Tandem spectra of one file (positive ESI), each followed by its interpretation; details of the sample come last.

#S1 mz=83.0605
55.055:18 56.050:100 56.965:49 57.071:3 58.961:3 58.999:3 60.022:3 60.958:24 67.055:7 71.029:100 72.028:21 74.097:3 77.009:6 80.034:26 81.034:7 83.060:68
Composition C4H7N2+; not identified further. This scan alone may not settle the call. Much of the strong signal is not assigned to this ion. Observed at 2.0 min.

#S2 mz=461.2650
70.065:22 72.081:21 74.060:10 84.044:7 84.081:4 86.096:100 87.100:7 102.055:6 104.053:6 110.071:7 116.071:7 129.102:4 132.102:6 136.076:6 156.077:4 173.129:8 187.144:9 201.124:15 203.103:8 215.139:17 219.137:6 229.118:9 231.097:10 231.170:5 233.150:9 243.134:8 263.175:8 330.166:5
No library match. Candidate ion formulas, none certain: C25H37N2O6+, score 0.24. Small ions: 86.096 C5H12N+, 72.081 C4H10N+, 70.065 C4H8N+. Commonly read as 86.096 (leucine or isoleucine immonium), 70.065 (proline immonium), though other structures fit. Observed at 2.0 min.

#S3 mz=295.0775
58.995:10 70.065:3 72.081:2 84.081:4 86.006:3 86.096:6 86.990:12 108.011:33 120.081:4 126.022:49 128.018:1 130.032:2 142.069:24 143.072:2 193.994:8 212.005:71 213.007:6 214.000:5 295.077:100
C10H19N2O4S2+; most likely C10H18N2O4S2 as [M+H]+. No structure assigned. Class: Carboxylic acids and derivatives. Observed at 2.0 min.
Candidates for C10H18N2O4S2 [M+H]+, with the chance of each: CCC(C)C1=NC(C(=O)NCCS(=O)(=O)O)CS1 0.48; other 0.52

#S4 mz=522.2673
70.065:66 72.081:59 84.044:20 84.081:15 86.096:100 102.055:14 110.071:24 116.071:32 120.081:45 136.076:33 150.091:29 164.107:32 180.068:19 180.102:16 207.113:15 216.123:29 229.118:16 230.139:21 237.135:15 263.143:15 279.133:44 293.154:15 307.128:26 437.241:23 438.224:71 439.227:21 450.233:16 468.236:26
Best ion formula, uncertain: C27H40NO9+. The call may need more than this one scan. Observed at 2.0 min.

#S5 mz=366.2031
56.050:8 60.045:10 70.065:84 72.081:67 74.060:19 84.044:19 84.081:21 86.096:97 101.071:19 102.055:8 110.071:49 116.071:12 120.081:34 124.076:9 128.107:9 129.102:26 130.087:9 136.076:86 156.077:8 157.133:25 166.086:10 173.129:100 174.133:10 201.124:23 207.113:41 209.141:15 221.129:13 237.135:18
[M+H]+ of C18H27N3O5; a weak lead is Ala-Tyr-Ile, CCC(C)C(NC(=O)C(Cc1ccc(O)cc1)NC(=O)C(C)N)C(=O)O or something close to it. Observed at 2.1 min.

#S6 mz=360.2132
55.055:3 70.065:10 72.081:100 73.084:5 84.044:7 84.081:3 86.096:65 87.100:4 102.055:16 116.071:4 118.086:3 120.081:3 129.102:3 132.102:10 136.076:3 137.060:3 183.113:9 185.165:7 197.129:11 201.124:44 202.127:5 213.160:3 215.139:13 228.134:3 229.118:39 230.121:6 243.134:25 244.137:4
C16H30N3O6+; most likely C16H29N3O6 as [M+H]+. No structure assigned. Observed at 2.0 min.
Candidates for C16H29N3O6 [M+H]+, with the chance of each: Val-Glu-Ile, CCC(C)C(NC(=O)C(CCC(=O)O)NC(=O)C(N)C(C)C)C(=O)O 0.07; Glu-Val-Ile, CCC(C)C(NC(=O)C(NC(=O)C(N)CCC(=O)O)C(C)C)C(=O)O 0.03; other 0.90

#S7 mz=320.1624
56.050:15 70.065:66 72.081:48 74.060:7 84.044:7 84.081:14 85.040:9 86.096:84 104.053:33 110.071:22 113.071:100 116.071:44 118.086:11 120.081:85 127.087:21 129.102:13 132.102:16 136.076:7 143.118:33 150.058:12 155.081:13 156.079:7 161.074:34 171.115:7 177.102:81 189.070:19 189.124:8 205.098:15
Peaks explained: 177.102 C10H13N2O+, 120.081 C8H10N+, 113.071 C5H9N2O+, 86.096 C5H12N+. Best ion formula, uncertain: C13H26N3O4S+. Observed at 2.0 min.
Candidates for C13H25N3O4S [M+H]+, with the chance of each: Gly-Met-Ile, CCC(C)C(NC(=O)C(CCSC)NC(=O)CN)C(=O)O 0.12; other 0.88

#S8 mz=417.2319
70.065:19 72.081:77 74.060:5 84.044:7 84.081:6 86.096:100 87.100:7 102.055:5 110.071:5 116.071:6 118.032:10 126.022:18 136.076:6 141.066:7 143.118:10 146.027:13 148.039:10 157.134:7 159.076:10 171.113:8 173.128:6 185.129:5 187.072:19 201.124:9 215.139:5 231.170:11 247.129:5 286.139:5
C18H33N4O7+; most likely C18H32N4O7 as [M+H]+. No structure assigned. This scan alone may not settle the call. Observed at 2.0 min.

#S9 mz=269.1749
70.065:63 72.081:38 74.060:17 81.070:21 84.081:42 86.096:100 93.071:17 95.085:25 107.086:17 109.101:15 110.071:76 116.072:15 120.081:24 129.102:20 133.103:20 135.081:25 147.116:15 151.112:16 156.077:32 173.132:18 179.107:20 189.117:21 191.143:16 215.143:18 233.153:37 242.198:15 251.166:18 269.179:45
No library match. Formula: undetermined. Losses from the precursor: H2O to 251.166, 2 H2O to 233.153, 3 H2O to 215.143. Small ions: 86.096 C5H12N+, 84.081 C5H10N+, 70.065 C4H8N+. Commonly read as 86.096 (leucine or isoleucine immonium), 84.081 (lysine or pipecolate immonium), 70.065 (proline immonium), though other structures fit. Observed at 2.0 min.

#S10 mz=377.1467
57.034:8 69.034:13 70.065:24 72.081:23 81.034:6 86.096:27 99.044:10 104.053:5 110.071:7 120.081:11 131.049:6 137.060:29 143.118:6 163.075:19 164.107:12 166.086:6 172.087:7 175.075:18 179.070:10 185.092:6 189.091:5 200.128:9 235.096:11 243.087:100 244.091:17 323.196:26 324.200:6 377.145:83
Peaks explained: 175.075 C11H11O2+, 163.075 C10H11O2+, 137.060 C8H9O2+, 86.096 C5H12N+, 72.081 C4H10N+, 70.065 C4H8N+. Likely Riboflavin, Cc1cc2nc3c(=O)[nH]c(=O)nc-3n(CC(O)C(O)C(O)CO)c2cc1C (C17H20N4O6, [M+H]+). Class: Pteridines and derivatives. Observed at 2.1 min.
Candidates for C17H20N4O6 [M+H]+, with the chance of each: Riboflavin, Cc1cc2nc3c(=O)[nH]c(=O)nc-3n(CC(O)C(O)C(O)CO)c2cc1C 0.79; Cc1cc2nc3[nH]c(=O)n(CC(O)C(O)C(O)CO)c(=O)c3nc2cc1C 0.04; other 0.17

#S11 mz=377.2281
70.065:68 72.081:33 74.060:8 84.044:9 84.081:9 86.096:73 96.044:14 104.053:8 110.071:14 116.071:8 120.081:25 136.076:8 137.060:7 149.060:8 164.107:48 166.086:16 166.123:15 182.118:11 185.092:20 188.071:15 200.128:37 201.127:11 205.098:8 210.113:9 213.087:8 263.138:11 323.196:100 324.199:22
Fragment formulas: 323.196 C17H27N2O4+, 200.128 C10H18NO3+, 164.107 C10H14NO+, 86.096 C5H12N+, 72.081 C4H10N+, 70.065 C4H8N+. C17H33N2O7+; most likely C17H32N2O7 as [M+H]+. No structure assigned. Observed at 2.0 min.

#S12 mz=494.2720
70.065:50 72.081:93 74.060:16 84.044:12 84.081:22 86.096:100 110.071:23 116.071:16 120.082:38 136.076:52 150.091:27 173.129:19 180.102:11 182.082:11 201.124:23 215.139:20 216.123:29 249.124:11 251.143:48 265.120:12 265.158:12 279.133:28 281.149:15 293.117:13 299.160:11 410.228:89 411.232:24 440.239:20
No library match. Formula: undetermined. Losses from the precursor: 3 H2O to 440.239. Small ions: 86.096 C5H12N+, 72.081 C4H10N+, 70.065 C4H8N+. Commonly read as 86.096 (leucine or isoleucine immonium), 70.065 (proline immonium), though other structures fit. Observed at 2.0 min.

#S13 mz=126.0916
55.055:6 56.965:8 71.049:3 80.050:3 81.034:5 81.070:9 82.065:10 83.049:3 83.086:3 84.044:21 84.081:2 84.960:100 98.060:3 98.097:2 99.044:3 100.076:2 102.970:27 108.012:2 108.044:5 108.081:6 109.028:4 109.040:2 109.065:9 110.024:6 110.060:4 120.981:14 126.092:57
Composition C7H12NO+; not identified further. Much of the strong signal is not assigned to this ion. Observed at 2.1 min.

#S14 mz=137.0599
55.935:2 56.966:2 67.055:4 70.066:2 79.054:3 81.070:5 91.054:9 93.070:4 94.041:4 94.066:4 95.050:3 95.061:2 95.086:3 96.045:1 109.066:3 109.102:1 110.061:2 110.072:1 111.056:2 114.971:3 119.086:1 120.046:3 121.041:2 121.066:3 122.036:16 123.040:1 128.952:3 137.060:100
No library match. Formula: undetermined. Losses from the precursor: CO to 109.066, C2H2O to 95.050, CO2 to 93.070, CH2O2 to 91.054. Small ions: 93.070 C7H9+, 91.054 C7H7+, 81.070 C6H9+. Commonly read as 91.054 (benzyl or tropylium), though other structures fit. Observed at 2.1 min.

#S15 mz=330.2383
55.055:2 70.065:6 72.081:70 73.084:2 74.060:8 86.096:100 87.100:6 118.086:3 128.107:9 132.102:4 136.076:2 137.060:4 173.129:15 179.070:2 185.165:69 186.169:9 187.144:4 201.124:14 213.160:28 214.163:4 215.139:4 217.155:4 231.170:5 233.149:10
Assigned ions: 213.160 C11H21N2O2+, 185.165 C10H21N2O+, 86.096 C5H12N+, 72.081 C4H10N+. C16H32N3O4+; most likely C16H31N3O4 as [M+H]+. No structure assigned. Observed at 2.0 min.
Candidates for C16H31N3O4 [M+H]+, with the chance of each: Leu-Val-Val, CC(C)CC(N)C(=O)NC(C(=O)NC(C(=O)O)C(C)C)C(C)C 0.11; Ile-Val-Val, CCC(C)C(N)C(=O)NC(C(=O)NC(C(=O)O)C(C)C)C(C)C 0.05; Val-Ile-Val, CCC(C)C(NC(=O)C(N)C(C)C)C(=O)NC(C(=O)O)C(C)C 0.05; Val-Leu-Val, CC(C)CC(NC(=O)C(N)C(C)C)C(=O)NC(C(=O)O)C(C)C 0.03; other 0.76

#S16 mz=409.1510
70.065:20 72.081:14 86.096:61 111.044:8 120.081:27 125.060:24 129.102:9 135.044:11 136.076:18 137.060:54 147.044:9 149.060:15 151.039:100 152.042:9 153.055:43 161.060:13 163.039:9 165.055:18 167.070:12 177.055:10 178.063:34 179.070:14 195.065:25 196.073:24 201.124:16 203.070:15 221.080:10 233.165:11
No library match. Candidate ion formulas, none certain: C21H21N4O5+, score 0.09. Small ions: 120.081 C8H10N+, 86.096 C5H12N+, 70.065 C4H8N+. Commonly read as 120.081 (phenylalanine immonium), 86.096 (leucine or isoleucine immonium), 70.065 (proline immonium), though other structures fit. Observed at 2.0 min.

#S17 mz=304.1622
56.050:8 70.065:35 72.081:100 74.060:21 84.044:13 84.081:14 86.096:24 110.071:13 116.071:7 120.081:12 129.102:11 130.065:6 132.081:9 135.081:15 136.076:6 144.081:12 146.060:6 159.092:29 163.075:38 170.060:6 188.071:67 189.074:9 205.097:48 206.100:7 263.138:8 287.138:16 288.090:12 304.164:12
Peaks explained: 205.097 C11H13N2O2+, 188.071 C11H10NO2+, 163.075 C10H11O2+, 159.092 C10H11N2+, 72.081 C4H10N+, 70.065 C4H8N+. [M+H]+ of C16H21N3O3; a weak lead is Val-trp, CC(C)C(N)C(=O)NC(Cc1c[nH]c2ccccc12)C(=O)O or something close to it. Observed at 2.0 min.

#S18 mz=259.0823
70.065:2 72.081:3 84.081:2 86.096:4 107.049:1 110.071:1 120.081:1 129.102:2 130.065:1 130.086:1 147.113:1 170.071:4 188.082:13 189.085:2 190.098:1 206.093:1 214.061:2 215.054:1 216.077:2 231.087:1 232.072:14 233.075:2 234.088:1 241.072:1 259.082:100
C12H11N4O3+; most likely C12H10N4O3 as [M+H]+. No structure assigned. Class: Pteridines and derivatives. Observed at 2.0 min.
Candidates for C12H10N4O3 [M+H]+, with the chance of each: 11-hydroxylumichrome, Cc1cc2nc3[nH]c(=O)[nH]c(=O)c3nc2cc1CO 0.17; 8-methoxy-7-methyl-1H-benzo[g]pteridine-2,4-dione, COc1cc2nc3[nH]c(=O)[nH]c(=O)c3nc2cc1C 0.04; 8-(hydroxymethyl)-7-methyl-1H-benzo[g]pteridine-2,4-dione, Cc1cc2nc3c(=O)[nH]c(=O)nc-3[nH]c2cc1CO (in silico) 0.03; other 0.76

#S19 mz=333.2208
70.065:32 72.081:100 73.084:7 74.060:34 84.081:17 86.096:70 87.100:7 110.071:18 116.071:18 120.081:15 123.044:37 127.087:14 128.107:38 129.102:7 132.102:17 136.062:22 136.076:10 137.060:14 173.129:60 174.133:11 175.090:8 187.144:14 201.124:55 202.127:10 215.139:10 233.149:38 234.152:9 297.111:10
C15H30N3O5+; most likely C15H29N3O5 as [M+H]+. No structure assigned. The selected precursor is its M+1 isotope peak. Observed at 2.1 min.

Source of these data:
Organism: Mus musculus
MS platform: Q-Exactive
Preparation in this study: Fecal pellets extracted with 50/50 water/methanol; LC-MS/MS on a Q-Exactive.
Sample: material: feces; latitude and longitude as deposited: 32.84 N, 117.26 W; time: collection 10; dose: 6 weeks; cage: 6; medium: high-fat diet; genotype: LDLR knockout; extract: 50/50 water/methanol; treatment: intermittent hypoxia (IHH); setting: In chamber
Project: Mouse Fecal Metabolites
MassIVE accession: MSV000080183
